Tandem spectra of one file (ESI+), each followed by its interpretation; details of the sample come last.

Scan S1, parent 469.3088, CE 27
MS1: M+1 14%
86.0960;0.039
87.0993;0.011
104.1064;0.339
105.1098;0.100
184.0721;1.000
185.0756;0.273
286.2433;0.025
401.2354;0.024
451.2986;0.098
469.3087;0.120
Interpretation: Ion formula C22H47NO7P+; adduct and structure open. What was isolated is the M+1 isotope of that ion. Estimated probability 0.93. RT 2.0 min.

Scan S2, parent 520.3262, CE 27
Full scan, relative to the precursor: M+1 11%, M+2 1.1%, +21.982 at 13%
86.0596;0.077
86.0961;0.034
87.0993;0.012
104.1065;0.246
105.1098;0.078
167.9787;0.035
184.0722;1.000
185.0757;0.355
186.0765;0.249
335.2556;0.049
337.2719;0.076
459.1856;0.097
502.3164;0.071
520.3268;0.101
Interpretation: By mass alone: 104.1065 C5H14NO+, 86.0596 C4H8NO+. Formula: undetermined. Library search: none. RT 2.0 min.

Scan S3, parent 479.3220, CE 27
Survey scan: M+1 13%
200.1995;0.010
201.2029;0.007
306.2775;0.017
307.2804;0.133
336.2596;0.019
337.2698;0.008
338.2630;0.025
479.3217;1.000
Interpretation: Formula: undetermined. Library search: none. RT 1.9 min.

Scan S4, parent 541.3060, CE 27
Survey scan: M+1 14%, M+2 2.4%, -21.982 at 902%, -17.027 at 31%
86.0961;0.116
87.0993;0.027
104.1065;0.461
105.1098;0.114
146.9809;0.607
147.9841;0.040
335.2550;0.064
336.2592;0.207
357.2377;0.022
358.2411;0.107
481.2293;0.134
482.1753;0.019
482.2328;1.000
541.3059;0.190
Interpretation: Ion formula probably C26H48NNaO7P+. What was isolated is the M+1 isotope of that ion. Estimated probability 0.85. RT 2.0 min.

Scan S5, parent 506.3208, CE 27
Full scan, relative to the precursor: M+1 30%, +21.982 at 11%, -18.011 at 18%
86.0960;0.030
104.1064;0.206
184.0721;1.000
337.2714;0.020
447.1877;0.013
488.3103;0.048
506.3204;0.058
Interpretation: A weak lead: LPC 17:2, C25H48NO7P, [M+H]+. This scan alone may not settle the call. Estimated probability 0.87. RT 2.0 min.
Peak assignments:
m/z 104.1064 C5H14NO+
m/z 184.0721 C5H15NO4P+
m/z 488.3103 C25H47NO6P+ loss of H2O
m/z 506.3204 C25H49NO7P+ (precursor)

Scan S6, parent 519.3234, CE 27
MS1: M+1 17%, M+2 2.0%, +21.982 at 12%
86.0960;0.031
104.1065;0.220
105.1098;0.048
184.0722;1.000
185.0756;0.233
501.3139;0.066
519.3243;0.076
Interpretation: A weak lead: LPC 18:3, C26H48NO7P, [M+H]+. What was isolated is the M+1 isotope of that ion. Estimated probability 0.67. RT 2.0 min.

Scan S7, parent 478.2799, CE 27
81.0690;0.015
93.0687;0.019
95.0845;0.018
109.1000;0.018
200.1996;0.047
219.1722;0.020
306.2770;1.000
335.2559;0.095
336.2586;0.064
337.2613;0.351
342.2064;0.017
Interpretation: Ranked ion formulas (unconfirmed): C26H40NO7+ (92% of fragment height). The first would be C26H39NO7 as [M+H]+. If C26H40NO7+: fragments: 335.2559 C21H35O3+, 306.2770 C20H36NO+, 200.1996 C12H26NO+. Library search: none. The spectrum may be mixed. RT 2.0 min.

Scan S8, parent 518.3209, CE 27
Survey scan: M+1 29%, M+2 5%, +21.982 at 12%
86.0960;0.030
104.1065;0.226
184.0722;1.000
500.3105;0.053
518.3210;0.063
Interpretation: Ion C26H49NO7P+, likely [M+H]+ of C26H48NO7P; structure open. Likely class: Glycerophospholipids. Estimated probability 0.90. RT 2.0 min.
Peak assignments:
m/z 104.1065 C5H14NO+
m/z 184.0722 C5H15NO4P+
m/z 500.3105 C26H47NO6P+ loss of H2O
m/z 518.3210 C26H49NO7P+ (precursor)

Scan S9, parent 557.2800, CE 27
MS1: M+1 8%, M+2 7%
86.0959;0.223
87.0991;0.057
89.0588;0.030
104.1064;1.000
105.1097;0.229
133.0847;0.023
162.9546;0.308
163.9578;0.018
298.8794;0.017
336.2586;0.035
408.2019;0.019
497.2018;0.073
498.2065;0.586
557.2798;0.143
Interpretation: A weak lead: LPC 18:3, C26H48NO7P, [M+K]+. What was isolated is the M+1 isotope of that ion. Estimated probability 0.65. RT 1.9 min.

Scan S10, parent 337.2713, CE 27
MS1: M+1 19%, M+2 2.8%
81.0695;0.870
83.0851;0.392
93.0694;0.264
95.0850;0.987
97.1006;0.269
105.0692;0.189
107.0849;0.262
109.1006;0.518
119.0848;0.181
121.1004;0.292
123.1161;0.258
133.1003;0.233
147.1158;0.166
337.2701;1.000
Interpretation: A weak lead: MG 18:2, C21H38O4, [M+H-H2O]+. Estimated probability 0.50. RT 2.0 min.
Peak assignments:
m/z 81.0695 C6H9+
m/z 83.0851 C6H11+
m/z 93.0694 C7H9+
m/z 95.0850 C7H11+
m/z 97.1006 C7H13+
m/z 105.0692 C8H9+
m/z 107.0849 C8H11+
m/z 109.1006 C8H13+
m/z 119.0848 C9H11+
m/z 121.1004 C9H13+
m/z 123.1161 C9H15+
m/z 133.1003 C10H13+
m/z 147.1158 C11H15+
m/z 337.2701 C21H37O3+ (precursor)

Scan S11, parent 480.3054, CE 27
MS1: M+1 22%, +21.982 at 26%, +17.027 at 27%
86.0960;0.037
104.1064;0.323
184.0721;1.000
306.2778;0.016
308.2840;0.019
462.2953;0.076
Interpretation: A weak lead: LPC 15:1, C23H46NO7P, [M+H]+. The call may need more than this one scan. Estimated probability 0.56. RT 2.1 min.
Peak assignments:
m/z 104.1064 C5H14NO+
m/z 184.0721 C5H15NO4P+
m/z 462.2953 C23H45NO6P+ loss of H2O

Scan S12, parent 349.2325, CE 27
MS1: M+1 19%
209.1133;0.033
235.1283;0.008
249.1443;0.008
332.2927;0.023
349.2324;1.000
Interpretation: Ion formula probably C19H34NaO4+. This scan alone may not settle the call. Estimated probability 0.68. RT 2.0 min.
Peak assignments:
m/z 209.1133 C10H18NaO3+
m/z 235.1283 C12H20NaO3+
m/z 249.1443 C13H22NaO3+
m/z 349.2324 C19H34NaO4+ (precursor)

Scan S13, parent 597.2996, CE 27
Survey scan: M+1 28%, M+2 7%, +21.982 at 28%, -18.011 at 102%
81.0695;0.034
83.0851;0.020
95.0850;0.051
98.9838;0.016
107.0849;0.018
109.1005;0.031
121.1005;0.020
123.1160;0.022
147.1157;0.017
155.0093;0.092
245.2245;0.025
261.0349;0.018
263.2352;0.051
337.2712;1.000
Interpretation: Probably LPI 18:2, C27H49O12P, as [M+H]+. Estimated probability 0.73. RT 2.0 min.
Peak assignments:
m/z 95.0850 C7H11+
m/z 155.0093 C3H8O5P+
m/z 263.2352 C18H31O+
m/z 337.2712 C21H37O3+

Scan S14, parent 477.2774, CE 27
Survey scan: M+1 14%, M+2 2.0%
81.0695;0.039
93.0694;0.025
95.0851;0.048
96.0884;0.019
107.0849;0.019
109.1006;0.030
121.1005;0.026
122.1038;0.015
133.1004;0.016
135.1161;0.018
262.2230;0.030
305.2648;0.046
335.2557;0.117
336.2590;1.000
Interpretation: Ion formula probably C23H43NO7P+. What was isolated is the M+1 isotope of that ion. RT 1.9 min.

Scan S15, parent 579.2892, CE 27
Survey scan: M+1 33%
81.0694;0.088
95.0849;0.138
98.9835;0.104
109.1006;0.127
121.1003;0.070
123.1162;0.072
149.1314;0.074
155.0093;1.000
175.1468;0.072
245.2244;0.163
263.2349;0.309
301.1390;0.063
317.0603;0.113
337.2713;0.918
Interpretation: Ion formula probably C27H48O11P+. Likely class: Glycerophospholipids. This scan alone may not settle the call. Estimated probability 0.79. RT 2.0 min.
Peak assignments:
m/z 81.0694 C6H9+
m/z 95.0849 C7H11+
m/z 98.9835 H4O4P+
m/z 109.1006 C8H13+
m/z 121.1003 C9H13+
m/z 123.1162 C9H15+
m/z 149.1314 C11H17+
m/z 155.0093 C3H8O5P+
m/z 175.1468 C13H19+
m/z 245.2244 C18H29+
m/z 263.2349 C18H31O+
m/z 301.1390 C11H26O7P+
m/z 337.2713 C21H37O3+

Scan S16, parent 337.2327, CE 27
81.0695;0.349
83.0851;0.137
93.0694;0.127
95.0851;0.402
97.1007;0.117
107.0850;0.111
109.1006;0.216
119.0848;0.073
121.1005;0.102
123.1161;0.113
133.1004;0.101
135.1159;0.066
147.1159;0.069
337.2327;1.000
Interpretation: By mass alone: 135.1159 C10H15+, 133.1004 C10H13+, 123.1161 C9H15+, 121.1005 C9H13+, 119.0848 C9H11+, 109.1006 C8H13+, 107.0850 C8H11+, 97.1007 C7H13+, 95.0851 C7H11+, 93.0694 C7H9+, 83.0851 C6H11+, 81.0695 C6H9+. Ranked ion formulas (unconfirmed): C15H33N2O6+ (100% of fragment height). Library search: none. The spectrum may be mixed. RT 1.9 min.

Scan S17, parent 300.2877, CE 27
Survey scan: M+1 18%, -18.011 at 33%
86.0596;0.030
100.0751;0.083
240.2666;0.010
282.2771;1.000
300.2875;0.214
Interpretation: A weak lead: SPB 18:1;O2, C18H37NO2, [M+H]+. Estimated probability 0.59. RT 2.1 min.
Peak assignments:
m/z 100.0751 C5H10NO+
m/z 282.2771 C18H36NO+ loss of H2O
m/z 300.2875 C18H38NO2+ (precursor)

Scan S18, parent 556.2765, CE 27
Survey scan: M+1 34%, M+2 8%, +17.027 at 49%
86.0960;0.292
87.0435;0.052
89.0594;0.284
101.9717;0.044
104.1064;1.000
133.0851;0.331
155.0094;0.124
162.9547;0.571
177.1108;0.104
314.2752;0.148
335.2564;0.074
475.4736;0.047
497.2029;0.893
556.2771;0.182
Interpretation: A weak lead: LPC 18:3, C26H48NO7P, [M+K]+. This scan alone may not settle the call. Estimated probability 0.68. RT 2.0 min.
Peak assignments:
m/z 86.0960 C5H12N+
m/z 87.0435 C4H7O2+
m/z 104.1064 C5H14NO+
m/z 162.9547 C2H5KO4P+
m/z 335.2564 C21H35O3+
m/z 497.2029 C23H39KO7P+ loss of C3H9N
m/z 556.2771 C26H48KNO7P+ (precursor)

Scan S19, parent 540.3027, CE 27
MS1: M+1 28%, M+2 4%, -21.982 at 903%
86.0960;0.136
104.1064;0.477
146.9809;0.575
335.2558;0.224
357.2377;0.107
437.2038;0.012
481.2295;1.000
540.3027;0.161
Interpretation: A weak lead: LPC 18:3, C26H48NO7P, [M+Na]+. Estimated probability 0.63. RT 2.0 min.
Peak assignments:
m/z 86.0960 C5H12N+
m/z 104.1064 C5H14NO+
m/z 146.9809 C2H5NaO4P+
m/z 481.2295 C23H39NaO7P+ loss of C3H9N
m/z 540.3027 C26H48NNaO7P+ (precursor)

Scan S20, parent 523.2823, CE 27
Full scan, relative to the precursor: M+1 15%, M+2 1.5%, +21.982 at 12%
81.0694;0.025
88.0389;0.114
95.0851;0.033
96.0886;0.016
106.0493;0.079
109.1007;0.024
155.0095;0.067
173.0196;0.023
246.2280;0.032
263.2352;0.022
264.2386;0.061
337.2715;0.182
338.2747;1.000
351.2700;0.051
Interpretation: By mass alone: 106.0493 C3H8NO3+, 88.0389 C3H6NO2+. Formula: undetermined. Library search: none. RT 2.0 min.

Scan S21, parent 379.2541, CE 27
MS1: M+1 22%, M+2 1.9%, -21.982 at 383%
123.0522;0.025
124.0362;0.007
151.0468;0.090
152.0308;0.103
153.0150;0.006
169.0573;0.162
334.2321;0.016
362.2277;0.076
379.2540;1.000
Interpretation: Tentatively Gln-C14:0, CCCCCCCCCCCCCC(=O)NC(CCC(N)=O)C(=O)O or a related isomer (C19H36N2O4, [M+Na]+). Estimated probability 0.56. RT 2.0 min.
Ranked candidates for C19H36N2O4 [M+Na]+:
Gln-C14:0, CCCCCCCCCCCCCC(=O)NC(CCC(N)=O)C(=O)O, p=0.18
other, p=0.82
Peak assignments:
m/z 123.0522 C4H8N2NaO+
m/z 124.0362 C4H7NNaO2+
m/z 151.0468 C5H8N2NaO2+
m/z 152.0308 C5H7NNaO3+
m/z 169.0573 C5H10N2NaO3+
m/z 334.2321 C18H33NNaO3+ loss of CH3NO
m/z 362.2277 C19H33NNaO4+ loss of NH3
m/z 379.2540 C19H36N2NaO4+ (precursor)

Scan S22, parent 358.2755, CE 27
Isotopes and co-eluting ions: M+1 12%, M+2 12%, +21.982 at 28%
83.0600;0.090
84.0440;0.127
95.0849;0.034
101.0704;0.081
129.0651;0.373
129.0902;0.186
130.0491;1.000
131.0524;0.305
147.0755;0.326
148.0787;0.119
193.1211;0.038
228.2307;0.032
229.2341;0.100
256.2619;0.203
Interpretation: Tentatively Gln-C14:0, CCCCCCCCCCCCCC(=O)NC(CCC(N)=O)C(=O)O or a related isomer (C19H36N2O4, [M+H]+). What was isolated is the M+1 isotope of that ion. Estimated probability 0.68. RT 2.0 min.

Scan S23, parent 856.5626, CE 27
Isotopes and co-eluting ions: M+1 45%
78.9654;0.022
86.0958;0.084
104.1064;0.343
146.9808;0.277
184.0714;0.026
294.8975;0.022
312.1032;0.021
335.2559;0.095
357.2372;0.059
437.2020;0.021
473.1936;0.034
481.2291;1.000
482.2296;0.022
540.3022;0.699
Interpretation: By mass alone: 104.1064 C5H14NO+, 86.0958 C5H12N+. Formula: undetermined. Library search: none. RT 1.9 min.

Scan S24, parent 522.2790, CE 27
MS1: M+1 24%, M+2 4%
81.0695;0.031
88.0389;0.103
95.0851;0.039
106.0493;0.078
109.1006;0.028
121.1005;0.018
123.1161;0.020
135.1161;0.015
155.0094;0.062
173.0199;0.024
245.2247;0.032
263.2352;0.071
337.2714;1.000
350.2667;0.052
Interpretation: Ion C24H45NO9P+, likely [M+H]+ of C24H44NO9P; structure open. This scan alone may not settle the call. Estimated probability 0.80. RT 2.0 min.
Peak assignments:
m/z 88.0389 C3H6NO2+
m/z 106.0493 C3H8NO3+
m/z 155.0094 C3H8O5P+
m/z 263.2352 C18H31O+
m/z 337.2714 C21H37O3+
m/z 350.2667 C21H36NO3+

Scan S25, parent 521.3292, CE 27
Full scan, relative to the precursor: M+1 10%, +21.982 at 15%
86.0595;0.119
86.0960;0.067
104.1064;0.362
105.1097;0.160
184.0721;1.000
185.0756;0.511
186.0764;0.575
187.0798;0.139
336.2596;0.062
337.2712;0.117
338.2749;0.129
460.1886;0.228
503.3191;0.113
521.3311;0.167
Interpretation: By mass alone: 104.1064 C5H14NO+, 86.0960 C5H12N+, 86.0595 C4H8NO+. Formula: undetermined. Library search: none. RT 2.0 min.

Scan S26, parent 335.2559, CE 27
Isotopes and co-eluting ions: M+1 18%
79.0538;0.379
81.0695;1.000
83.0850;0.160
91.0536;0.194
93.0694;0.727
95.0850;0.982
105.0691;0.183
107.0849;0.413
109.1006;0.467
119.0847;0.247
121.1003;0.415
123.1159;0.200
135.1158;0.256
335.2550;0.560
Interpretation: A weak lead: MG 18:3, C21H36O4, [M+H-H2O]+. Estimated probability 0.68. RT 1.9 min.
Peak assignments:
m/z 79.0538 C6H7+
m/z 81.0695 C6H9+
m/z 83.0850 C6H11+
m/z 91.0536 C7H7+
m/z 93.0694 C7H9+
m/z 95.0850 C7H11+
m/z 105.0691 C8H9+
m/z 107.0849 C8H11+
m/z 109.1006 C8H13+
m/z 119.0847 C9H11+
m/z 121.1003 C9H13+
m/z 123.1159 C9H15+
m/z 135.1158 C10H15+
m/z 335.2550 C21H35O3+ (precursor)

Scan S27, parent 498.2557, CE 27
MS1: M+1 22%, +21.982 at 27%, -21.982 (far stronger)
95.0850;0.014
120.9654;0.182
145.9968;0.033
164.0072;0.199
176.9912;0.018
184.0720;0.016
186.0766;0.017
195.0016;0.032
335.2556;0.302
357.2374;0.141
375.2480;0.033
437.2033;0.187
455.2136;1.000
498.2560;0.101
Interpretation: Ion C23H42NNaO7P+, likely [M+Na]+ of C23H42NO7P; structure open. Likely class: Glycerophospholipids. This scan alone may not settle the call. Estimated probability 0.90. RT 2.0 min.
Peak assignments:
m/z 164.0072 C2H8NNaO4P+
m/z 357.2374 C21H34NaO3+
m/z 437.2033 C21H35NaO6P+ loss of C2H7NO
m/z 455.2136 C21H37NaO7P+ loss of C2H5N
m/z 498.2560 C23H42NNaO7P+ (precursor)

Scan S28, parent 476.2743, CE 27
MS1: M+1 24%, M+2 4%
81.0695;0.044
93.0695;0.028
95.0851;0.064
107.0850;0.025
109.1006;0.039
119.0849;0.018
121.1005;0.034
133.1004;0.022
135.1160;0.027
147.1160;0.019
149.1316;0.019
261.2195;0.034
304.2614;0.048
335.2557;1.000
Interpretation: Ion formula C23H43NO7P+; adduct and structure open. Likely class: Glycerophospholipids. This scan alone may not settle the call. Estimated probability 0.95. RT 1.9 min.
Peak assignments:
m/z 81.0695 C6H9+
m/z 95.0851 C7H11+
m/z 304.2614 C20H34NO+
m/z 335.2557 C21H35O3+

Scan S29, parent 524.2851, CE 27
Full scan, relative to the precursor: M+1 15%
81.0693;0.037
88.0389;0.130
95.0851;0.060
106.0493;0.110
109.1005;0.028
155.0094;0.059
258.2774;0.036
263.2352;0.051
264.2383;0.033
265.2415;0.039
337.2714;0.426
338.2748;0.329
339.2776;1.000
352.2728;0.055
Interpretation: By mass alone: 106.0493 C3H8NO3+, 95.0851 C7H11+, 88.0389 C3H6NO2+. Formula: undetermined. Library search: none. RT 1.9 min.

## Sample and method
Source: Helicoverpa armigera
Instrument: Thermo Fusion Tribrid Orbitrap
Treatment: artificial diet (control)
Medium: artificial diet
Time: mid response (12-24 h)
Material: whole larvae
Method: positive mode
This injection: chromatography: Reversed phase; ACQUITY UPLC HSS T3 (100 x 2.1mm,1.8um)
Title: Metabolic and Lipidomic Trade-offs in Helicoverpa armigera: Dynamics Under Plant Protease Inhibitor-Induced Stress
